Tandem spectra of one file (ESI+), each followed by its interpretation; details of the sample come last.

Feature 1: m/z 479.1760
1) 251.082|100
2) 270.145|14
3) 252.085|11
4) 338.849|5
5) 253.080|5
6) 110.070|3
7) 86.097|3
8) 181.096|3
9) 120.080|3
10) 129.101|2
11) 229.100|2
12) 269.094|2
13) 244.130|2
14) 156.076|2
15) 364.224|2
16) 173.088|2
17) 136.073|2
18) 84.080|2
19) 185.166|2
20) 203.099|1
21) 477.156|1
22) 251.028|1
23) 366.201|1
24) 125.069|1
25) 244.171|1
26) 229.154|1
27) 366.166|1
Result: [2M+Na]+ of C10H16N2O2S; a weak lead is cyclo(methionylpropyl), CSCCC1NC(=O)C2CCCN2C1=O or something close to it. This ion alone may not settle the call. It comes off at 111 s.

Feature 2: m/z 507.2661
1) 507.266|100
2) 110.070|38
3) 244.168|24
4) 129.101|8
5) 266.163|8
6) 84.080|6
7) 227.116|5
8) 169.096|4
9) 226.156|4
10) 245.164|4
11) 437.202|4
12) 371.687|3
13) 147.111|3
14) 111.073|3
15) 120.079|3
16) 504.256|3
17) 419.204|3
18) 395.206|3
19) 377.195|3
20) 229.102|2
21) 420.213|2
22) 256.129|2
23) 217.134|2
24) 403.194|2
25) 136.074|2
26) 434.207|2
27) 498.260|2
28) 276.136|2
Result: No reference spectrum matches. Ranked ion formulas (unconfirmed): C21H39N4O10+, score 0.19. Fragments with one fitting formula: 147.111 C6H15N2O2+, 84.080 C5H10N+. Commonly read as 84.080 (lysine or pipecolate immonium), though other structures fit. It comes off at 113 s.

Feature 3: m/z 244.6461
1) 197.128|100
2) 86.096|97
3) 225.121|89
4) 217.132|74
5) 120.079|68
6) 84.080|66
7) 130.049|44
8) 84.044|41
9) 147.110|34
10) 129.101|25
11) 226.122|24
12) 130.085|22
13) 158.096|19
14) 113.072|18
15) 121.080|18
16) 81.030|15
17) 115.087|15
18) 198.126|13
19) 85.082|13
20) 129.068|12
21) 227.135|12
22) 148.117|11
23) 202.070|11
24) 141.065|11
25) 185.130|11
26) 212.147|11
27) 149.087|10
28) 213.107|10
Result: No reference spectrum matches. No formula scored well. It comes off at 114 s.

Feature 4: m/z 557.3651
1) 557.364|100 precursor
2) 442.303|90 C21H40N5O5+
3) 129.101|72 C6H13N2O+
4) 329.218|37 C15H29N4O4+
5) 230.148|29
6) 443.305|25
7) 256.164|19 C12H22N3O3+
8) 84.079|18 C5H10N+
9) 369.249|15
10) 116.070|12 C5H10NO2+
11) 414.307|11
12) 311.204|10
13) 210.161|9
14) 229.154|8 C11H21N2O3+
15) 181.097|8 C9H13N2O2+
16) 185.166|7 C10H21N2O+
17) 212.141|7
18) 183.147|7
19) 330.222|6
20) 229.100|6 C18H13+
21) 213.157|6
22) 86.094|6
23) 120.078|5
24) 290.079|5
25) 411.098|4
26) 267.191|4
27) 341.252|4
28) 555.311|4
Result: [M+H]+ of C26H48N6O7; a weak lead is CCC(C)C(NC(=O)C(NC(=O)C(CCCCN)NC(=O)C(N)C(C)O)C(C)C)C(=O)N1CCCC1C(=O)O or something close to it. It comes off at 115 s.
Chance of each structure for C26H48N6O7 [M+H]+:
  CCC(C)C(NC(=O)C(NC(=O)C(CCCCN)NC(=O)C(N)C(C)O)C(C)C)C(=O)N1CCCC1C(=O)O (0.16)
  not listed (0.84)

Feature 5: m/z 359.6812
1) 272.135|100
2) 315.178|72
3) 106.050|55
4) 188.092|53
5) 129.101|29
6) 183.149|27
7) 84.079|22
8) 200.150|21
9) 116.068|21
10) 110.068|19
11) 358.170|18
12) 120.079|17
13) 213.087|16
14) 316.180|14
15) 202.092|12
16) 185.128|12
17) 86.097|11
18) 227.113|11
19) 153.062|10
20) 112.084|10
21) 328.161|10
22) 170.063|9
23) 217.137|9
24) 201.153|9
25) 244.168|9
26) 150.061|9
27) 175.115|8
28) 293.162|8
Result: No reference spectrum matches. No formula scored well. Fragments with one fitting formula: 106.050 C3H8NO3+, 86.097 C5H12N+, 84.079 C5H10N+. Commonly read as 84.079 (lysine or pipecolate immonium), though other structures fit. It comes off at 116 s.

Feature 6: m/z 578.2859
1) 314.171|100
2) 576.298|71
3) 575.282|66
4) 229.154|56 C11H21N2O3+
5) 350.138|54 C13H24N3O6S+
6) 376.189|40
7) 578.285|39 precursor
8) 120.047|35 C4H10NOS+
9) 217.121|30 C14H17O2+
10) 419.722|30
11) 331.162|30
12) 266.123|27
13) 245.129|26
14) 428.214|26
15) 332.129|26 C13H22N3O5S+
16) 110.070|24 C5H8N3+
17) 120.080|22 C8H10N+
18) 235.118|21
19) 148.041|20 C5H10NO2S+
20) 155.092|19 C6H11N4O+
21) 185.092|18 C8H13N2O3+
22) 315.172|17
23) 363.178|16
24) 420.222|15
25) 468.247|14
26) 226.117|12 C10H16N3O3+
27) 249.098|11
28) 514.288|11
Result: C24H44N5O9S+; most likely C24H43N5O9S as [M+H]+. No structure assigned. It comes off at 116 s.
Chance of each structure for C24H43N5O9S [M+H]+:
  CC(C)CC(NC(=O)C1CCCN1C(=O)C(CCS(C)=O)NC(=O)C(NC(=O)C(N)C(C)O)C(C)O)C(=O)O (in silico) (0.07)
  CCC(C)C(NC(=O)C1CCCN1C(=O)C(CCS(C)=O)NC(=O)C(NC(=O)C(N)C(C)O)C(C)O)C(=O)O (in silico) (0.03)
  not listed (0.90)

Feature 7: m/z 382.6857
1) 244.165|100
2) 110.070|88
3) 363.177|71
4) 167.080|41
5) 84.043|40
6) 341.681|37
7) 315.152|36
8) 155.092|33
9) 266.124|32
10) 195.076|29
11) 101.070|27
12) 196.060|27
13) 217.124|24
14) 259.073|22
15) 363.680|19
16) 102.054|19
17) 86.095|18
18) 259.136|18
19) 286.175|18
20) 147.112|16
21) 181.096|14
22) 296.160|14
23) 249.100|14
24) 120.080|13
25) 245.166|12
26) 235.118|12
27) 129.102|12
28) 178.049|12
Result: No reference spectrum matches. No formula scored well. Fragments with one fitting formula: 102.054 C4H8NO2+, 101.070 C4H9N2O+, 86.095 C5H12N+. Commonly read as 86.095 (leucine or isoleucine immonium), though other structures fit. It comes off at 117 s.

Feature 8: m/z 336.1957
1) 244.164|100 C11H22N3O3+ (loss of C6H4O)
2) 86.095|69 C5H12N+
3) 120.080|61 C8H10N+
4) 110.070|59 C5H8N3+
5) 223.108|59 C11H15N2O3+
6) 233.165|45 C14H21N2O+
7) 84.080|37 C5H10N+
8) 129.102|33 C6H13N2O+
9) 226.125|31
10) 240.126|22
11) 147.111|22 C6H15N2O2+
12) 261.159|14 C15H21N2O2+ (loss of C2H5NO2)
13) 274.152|14 C15H20N3O2+ (loss of C2H6O2)
14) 217.132|14 C13H17N2O+
15) 312.152|13
16) 104.052|13
17) 226.154|12 C11H20N3O2+
18) 298.154|12
19) 245.167|11
20) 130.084|11
21) 245.131|11
22) 266.159|9
23) 184.108|9 C8H14N3O2+
24) 106.049|8 C3H8NO3+
25) 115.086|8 C5H11N2O+
26) 234.168|7
27) 198.106|7
28) 84.043|7 C4H6NO+
Result: [M+H]+ of C17H25N3O4; a weak lead is Leu-Phe-Gly, CC(C)CC(N)C(=O)NC(Cc1ccccc1)C(=O)NCC(=O)O or something close to it. Likely class: Polypeptides. A better scan would help confirm this. It comes off at 119 s.
Chance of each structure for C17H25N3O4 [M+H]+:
  Leu-Phe-Gly, CC(C)CC(N)C(=O)NC(Cc1ccccc1)C(=O)NCC(=O)O (0.31)
  Ile-Phe-Gly, CCC(C)C(N)C(=O)NC(Cc1ccccc1)C(=O)NCC(=O)O (0.05)
  not listed (0.64)

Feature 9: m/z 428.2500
1) 244.130|100 C10H18N3O4+
2) 197.128|76 C10H17N2O2+
3) 296.197|29 C15H26N3O3+
4) 155.118|24 C8H15N2O+
5) 169.131|18
6) 86.095|16 C5H12N+
7) 428.251|16 precursor
8) 203.102|15 C8H15N2O4+
9) 133.060|14 C4H9N2O3+
10) 183.112|12 C9H15N2O2+
11) 268.200|12
12) 315.165|10 C13H23N4O5+
13) 98.095|10 C6H12N+
14) 232.126|8
15) 198.129|7
16) 141.138|7 C8H17N2+
17) 136.074|7 C8H10NO+
18) 129.102|7 C6H13N2O+
19) 130.054|6
20) 147.074|6
21) 170.137|6
22) 112.113|6 C7H14N+
23) 183.148|5 C10H19N2O+
24) 185.126|5
25) 211.142|5 C11H19N2O2+
26) 245.131|5
27) 338.849|5
28) 84.079|5
Result: C19H34N5O6+; most likely C19H33N5O6 as [M+H]+. No structure assigned. It comes off at 119 s.

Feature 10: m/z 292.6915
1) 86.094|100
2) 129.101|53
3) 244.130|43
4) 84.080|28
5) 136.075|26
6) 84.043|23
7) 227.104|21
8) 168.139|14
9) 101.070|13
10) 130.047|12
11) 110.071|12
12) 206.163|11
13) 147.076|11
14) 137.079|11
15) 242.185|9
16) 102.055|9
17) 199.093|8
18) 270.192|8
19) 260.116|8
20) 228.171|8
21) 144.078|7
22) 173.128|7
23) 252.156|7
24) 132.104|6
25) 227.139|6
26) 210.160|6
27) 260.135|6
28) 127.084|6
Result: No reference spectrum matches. No formula scored well. Fragments with one fitting formula: 84.080 C5H10N+. Commonly read as 84.080 (lysine or pipecolate immonium), though other structures fit. It comes off at 120 s.

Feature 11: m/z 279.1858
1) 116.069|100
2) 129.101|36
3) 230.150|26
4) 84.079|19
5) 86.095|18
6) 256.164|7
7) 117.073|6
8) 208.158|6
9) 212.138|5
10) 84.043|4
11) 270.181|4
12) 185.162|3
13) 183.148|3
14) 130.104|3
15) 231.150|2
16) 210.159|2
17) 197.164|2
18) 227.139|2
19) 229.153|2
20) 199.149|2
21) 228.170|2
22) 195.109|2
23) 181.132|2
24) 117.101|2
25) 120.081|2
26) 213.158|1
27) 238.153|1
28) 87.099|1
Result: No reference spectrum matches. No formula scored well. Fragments with one fitting formula: 116.069 C5H10NO2+, 86.095 C5H12N+, 84.079 C5H10N+. Commonly read as 86.095 (leucine or isoleucine immonium), 84.079 (lysine or pipecolate immonium), though other structures fit. It comes off at 121 s.

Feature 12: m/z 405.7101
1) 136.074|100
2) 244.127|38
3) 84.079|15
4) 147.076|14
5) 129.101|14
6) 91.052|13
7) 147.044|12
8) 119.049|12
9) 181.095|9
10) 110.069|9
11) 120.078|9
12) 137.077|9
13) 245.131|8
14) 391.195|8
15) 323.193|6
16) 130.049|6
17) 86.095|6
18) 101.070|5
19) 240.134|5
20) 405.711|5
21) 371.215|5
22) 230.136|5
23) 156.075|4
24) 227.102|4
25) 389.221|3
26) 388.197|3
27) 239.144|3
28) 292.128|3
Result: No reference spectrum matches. No formula scored well. Fragments with one fitting formula: 101.070 C4H9N2O+, 86.095 C5H12N+, 84.079 C5H10N+. It comes off at 123 s.

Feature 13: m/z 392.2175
1) 183.148|100 C10H19N2O+
2) 211.143|60 C11H19N2O2+
3) 392.217|29 precursor
4) 86.095|20 C5H12N+
5) 249.159|18 C14H21N2O2+
6) 295.165|18 C15H23N2O4+ (loss of C5H7NO)
7) 116.069|13 C5H10NO2+
8) 136.074|12 C8H10NO+
9) 184.151|10
10) 110.070|9 C5H8N3+
11) 244.165|8 C11H22N3O3+
12) 84.079|6 C5H10N+
13) 277.156|6
14) 212.146|6
15) 129.101|4
16) 164.069|4
17) 279.143|3
18) 182.080|3
19) 250.162|3
20) 156.076|2
21) 120.079|2
22) 296.167|2
23) 133.059|2
24) 305.153|2
25) 376.196|2
26) 137.078|2
27) 143.118|2
28) 130.085|2
Result: [M+H]+ of C20H29N3O5; a weak lead is Pro-Leu-Tyr, CC(C)CC(NC(=O)C1CCCN1)C(=O)NC(Cc1ccc(O)cc1)C(=O)O or something close to it. It comes off at 130 s.
Chance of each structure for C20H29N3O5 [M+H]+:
  Pro-Leu-Tyr, CC(C)CC(NC(=O)C1CCCN1)C(=O)NC(Cc1ccc(O)cc1)C(=O)O (0.14)
  Pro-Ile-Tyr, CCC(C)C(NC(=O)C1CCCN1)C(=O)NC(Cc1ccc(O)cc1)C(=O)O (0.07)
  not listed (0.79)

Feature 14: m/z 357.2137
1) 86.095|100 C5H12N+
2) 129.101|98 C6H13N2O+
3) 148.060|82 C5H10NO4+
4) 226.118|79 C10H16N3O3+
5) 84.043|58
6) 84.080|48 C5H10N+
7) 339.203|32 C16H27N4O4+ (loss of H2O)
8) 115.086|29 C5H11N2O+
9) 102.054|26 C4H8NO2+
10) 130.049|22 C5H8NO3+
11) 261.145|19 C11H21N2O5+ (loss of C5H8N2)
12) 213.147|19
13) 227.144|18
14) 198.124|16 C9H16N3O2+
15) 228.171|15 C11H22N3O2+
16) 342.251|14
17) 210.160|12 C11H20N3O+
18) 183.149|10 C10H19N2O+
19) 181.133|9 C10H17N2O+
20) 325.225|8
21) 322.175|8 C16H24N3O4+ (loss of H2O + NH3)
22) 227.117|7 C14H15N2O+
23) 197.127|7 C10H17N2O2+
24) 110.070|7 C5H8N3+
25) 130.104|7
26) 340.204|7
27) 101.069|7 C4H9N2O+
28) 156.078|6
Result: C16H29N4O5+; most likely C16H28N4O5 as [M+H]+. No structure assigned. It comes off at 133 s.

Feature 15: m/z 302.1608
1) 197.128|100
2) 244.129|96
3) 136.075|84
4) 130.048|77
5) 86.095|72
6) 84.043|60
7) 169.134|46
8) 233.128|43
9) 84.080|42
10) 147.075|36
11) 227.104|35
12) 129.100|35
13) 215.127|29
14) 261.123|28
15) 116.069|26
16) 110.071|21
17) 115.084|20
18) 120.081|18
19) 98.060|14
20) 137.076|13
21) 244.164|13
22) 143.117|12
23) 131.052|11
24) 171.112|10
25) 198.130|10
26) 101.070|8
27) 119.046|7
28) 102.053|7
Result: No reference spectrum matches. No formula scored well. Fragments with one fitting formula: 120.081 C8H10N+, 116.069 C5H10NO2+, 102.053 C4H8NO2+, 101.070 C4H9N2O+, 86.095 C5H12N+, 84.080 C5H10N+. Commonly read as 120.081 (phenylalanine immonium), 86.095 (leucine or isoleucine immonium), 84.080 (lysine or pipecolate immonium), though other structures fit. It comes off at 133 s.

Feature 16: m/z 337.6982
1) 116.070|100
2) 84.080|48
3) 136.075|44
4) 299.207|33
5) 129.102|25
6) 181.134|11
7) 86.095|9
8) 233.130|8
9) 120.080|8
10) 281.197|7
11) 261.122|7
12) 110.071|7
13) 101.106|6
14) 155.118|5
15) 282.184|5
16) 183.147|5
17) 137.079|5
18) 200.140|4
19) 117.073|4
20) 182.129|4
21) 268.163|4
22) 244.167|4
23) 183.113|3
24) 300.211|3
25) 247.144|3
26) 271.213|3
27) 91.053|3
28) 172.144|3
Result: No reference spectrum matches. No formula scored well. Fragments with one fitting formula: 116.070 C5H10NO2+, 101.106 C5H13N2+, 86.095 C5H12N+, 84.080 C5H10N+. Commonly read as 84.080 (lysine or pipecolate immonium), though other structures fit. It comes off at 134 s.

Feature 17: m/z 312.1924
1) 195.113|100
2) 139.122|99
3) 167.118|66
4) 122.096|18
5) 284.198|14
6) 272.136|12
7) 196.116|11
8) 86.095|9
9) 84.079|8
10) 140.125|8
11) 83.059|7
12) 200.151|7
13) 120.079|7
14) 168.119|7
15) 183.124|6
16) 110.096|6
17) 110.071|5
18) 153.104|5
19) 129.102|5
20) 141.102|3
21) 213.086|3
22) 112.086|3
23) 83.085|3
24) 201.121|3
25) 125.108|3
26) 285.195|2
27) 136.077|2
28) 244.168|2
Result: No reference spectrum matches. Ranked ion formulas (unconfirmed): C15H26N3O4+, score 0.36. Losses from the precursor: CO to 284.198. Fragments with one fitting formula: 86.095 C5H12N+, 84.079 C5H10N+. It comes off at 134 s.

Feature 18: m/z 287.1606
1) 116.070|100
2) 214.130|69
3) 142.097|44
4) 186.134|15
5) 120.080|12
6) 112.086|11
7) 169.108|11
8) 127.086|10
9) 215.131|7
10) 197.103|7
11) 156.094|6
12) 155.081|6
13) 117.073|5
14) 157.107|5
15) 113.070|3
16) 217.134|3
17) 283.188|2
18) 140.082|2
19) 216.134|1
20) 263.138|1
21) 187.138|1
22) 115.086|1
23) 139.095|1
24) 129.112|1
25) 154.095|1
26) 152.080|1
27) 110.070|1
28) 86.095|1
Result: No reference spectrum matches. Ranked ion formulas (unconfirmed): C13H23N2O5+, score 0.26. Fragments with one fitting formula: 116.070 C5H10NO2+. It comes off at 136 s.

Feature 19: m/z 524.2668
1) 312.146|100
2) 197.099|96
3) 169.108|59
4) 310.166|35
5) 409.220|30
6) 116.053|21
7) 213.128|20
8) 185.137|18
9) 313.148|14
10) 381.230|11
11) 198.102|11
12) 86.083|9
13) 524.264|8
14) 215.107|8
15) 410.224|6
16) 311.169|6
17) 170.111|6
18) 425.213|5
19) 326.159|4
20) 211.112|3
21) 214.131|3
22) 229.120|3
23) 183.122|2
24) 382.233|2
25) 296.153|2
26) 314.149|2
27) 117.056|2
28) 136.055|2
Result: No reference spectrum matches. Ranked ion formulas (unconfirmed): C27H42NO7S+, score 0.35. It comes off at 152 s.

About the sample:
Sample origin: Escherichia coli
Instrument: maXis 4G
Study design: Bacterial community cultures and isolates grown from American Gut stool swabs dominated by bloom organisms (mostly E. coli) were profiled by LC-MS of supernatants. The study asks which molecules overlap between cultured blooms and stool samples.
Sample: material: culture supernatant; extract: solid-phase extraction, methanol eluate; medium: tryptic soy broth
Dataset: AMG Bloom Attack
